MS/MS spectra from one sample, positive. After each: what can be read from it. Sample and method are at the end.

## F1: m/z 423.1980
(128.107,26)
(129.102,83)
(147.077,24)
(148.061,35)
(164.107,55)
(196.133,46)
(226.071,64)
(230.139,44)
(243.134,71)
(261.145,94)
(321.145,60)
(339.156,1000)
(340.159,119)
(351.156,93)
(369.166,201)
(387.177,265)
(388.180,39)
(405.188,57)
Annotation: Best ion formula, uncertain: C17H31N2O10+. This scan alone may not settle the call. (p = 0.70). Eluted at 37 s.
Peak assignments: 405.188 C17H29N2O9+ loss of H2O; 387.177 C17H27N2O8+ loss of 2 H2O; 369.166 C17H25N2O7+ loss of 3 H2O; 351.156 C17H23N2O6+ loss of H8O4; 339.156 C16H23N2O6+ loss of CH8O4; 321.145 C16H21N2O5+; 261.145 C11H21N2O5+; 243.134 C11H19N2O4+; 230.139 C11H20NO4+; 226.071 C10H12NO5+; 196.133 C11H18NO2+; 164.107 C10H14NO+

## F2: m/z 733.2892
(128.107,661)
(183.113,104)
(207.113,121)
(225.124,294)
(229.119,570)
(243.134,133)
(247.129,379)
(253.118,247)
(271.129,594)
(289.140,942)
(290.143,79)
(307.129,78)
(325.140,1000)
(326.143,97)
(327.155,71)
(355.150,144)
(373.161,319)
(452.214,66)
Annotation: By mass alone: 128.107 C7H14NO+. Tentative formulas, best first: C28H49N2O20+ 0.21. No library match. Eluted at 41 s.

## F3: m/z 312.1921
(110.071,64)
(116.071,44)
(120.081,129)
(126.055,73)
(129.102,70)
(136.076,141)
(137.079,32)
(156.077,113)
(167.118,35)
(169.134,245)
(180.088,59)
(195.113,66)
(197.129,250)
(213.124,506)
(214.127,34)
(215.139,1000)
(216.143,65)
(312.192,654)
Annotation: [M+H]+ of C15H25N3O4; a weak lead is Pro-Pro-Val, CC(C)C(NC(=O)C1CCCN1C(=O)C1CCCN1)C(=O)O or something close to it. (p = 0.52). Eluted at 43 s.
Candidates for C15H25N3O4 [M+H]+, with the chance of each: Pro-Pro-Val, CC(C)C(NC(=O)C1CCCN1C(=O)C1CCCN1)C(=O)O 38%; Pro-Val-Pro, CC(C)C(NC(=O)C1CCCN1)C(=O)N1CCCC1C(=O)O 5%; not listed 57%
Peak assignments: 312.192 precursor; 215.139 C10H19N2O3+ loss of C5H7NO; 213.124 C10H17N2O3+ loss of C5H9NO; 197.129 C10H17N2O2+; 195.113 C10H15N2O2+; 169.134 C9H17N2O+; 156.077 C6H10N3O2+; 136.076 C8H10NO+; 126.055 C6H8NO2+; 116.071 C5H10NO2+; 110.071 C5H8N3+

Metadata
Organism or sample type: Bacillus sp. OK838
Acquired on: Q Exactive
Material: culture supernatant
Extract: methanol-water (1:1)
Medium: R2A
Strain: Bacillus sp. OK838
Method: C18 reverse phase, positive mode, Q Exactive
Study: Populus trees 153 microbial isolates
Keywords: Populus tree, Plant-microbiome
